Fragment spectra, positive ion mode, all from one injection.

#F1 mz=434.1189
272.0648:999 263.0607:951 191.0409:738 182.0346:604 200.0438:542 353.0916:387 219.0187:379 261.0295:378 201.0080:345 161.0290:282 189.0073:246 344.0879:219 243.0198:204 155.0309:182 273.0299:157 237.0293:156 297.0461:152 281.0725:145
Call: Losses from the precursor: C6H10O5 to 272.0648. Observed at 40 s.

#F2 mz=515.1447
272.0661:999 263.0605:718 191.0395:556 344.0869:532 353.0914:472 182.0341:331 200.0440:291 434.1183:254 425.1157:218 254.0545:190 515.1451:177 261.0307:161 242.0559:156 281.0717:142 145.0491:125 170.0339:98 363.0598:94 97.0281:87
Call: Reads as metal adduct ion. Observed at 41 s.

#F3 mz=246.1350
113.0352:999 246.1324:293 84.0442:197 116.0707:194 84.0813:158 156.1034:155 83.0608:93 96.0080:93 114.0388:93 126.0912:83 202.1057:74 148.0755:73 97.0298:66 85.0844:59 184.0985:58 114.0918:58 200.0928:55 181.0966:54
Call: Losses from the precursor: C6H10O5 to 84.0813. By mass alone: 116.0707 C5H10NO2+, 114.0918 C6H12NO+, 84.0813 C5H10N+, 84.0442 C4H6NO+, 83.0608 C4H7N2+. Observed at 43 s.

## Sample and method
Species: Kyphosus
Instrument: maXis
Method: polar C18, ESI positive, DDA, maXis HD
Gut section: hindgut 2
Extract: 50% MeOH/H2O
Material: gut digesta
Project: Fishgut Samples from Kona June 2019
MassIVE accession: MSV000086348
